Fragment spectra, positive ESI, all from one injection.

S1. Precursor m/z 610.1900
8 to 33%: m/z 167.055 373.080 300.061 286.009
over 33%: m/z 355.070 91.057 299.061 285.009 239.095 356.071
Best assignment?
Likely siloxane background ion. Confidence 0.95. tR 66 s.

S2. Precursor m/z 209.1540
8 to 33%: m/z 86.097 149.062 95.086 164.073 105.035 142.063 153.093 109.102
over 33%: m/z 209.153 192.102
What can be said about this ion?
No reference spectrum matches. No confident formula. Small ions: 109.102 C8H13+, 95.086 C7H11+, 86.097 C5H12N+. Commonly read as 86.097 (leucine or isoleucine immonium), though other structures fit. tR 66 s.

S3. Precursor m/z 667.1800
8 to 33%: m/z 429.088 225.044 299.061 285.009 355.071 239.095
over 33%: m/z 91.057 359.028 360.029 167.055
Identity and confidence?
Likely siloxane background ion. Confidence 0.95. tR 66 s.

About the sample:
Listed for the study as a whole: Homo sapiens, Propionibacterium acnes
Mass spectrometer: Q Exactive
Preparation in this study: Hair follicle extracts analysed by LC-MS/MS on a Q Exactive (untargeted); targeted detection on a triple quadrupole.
Study: hair follicles propimycin detection
Keywords: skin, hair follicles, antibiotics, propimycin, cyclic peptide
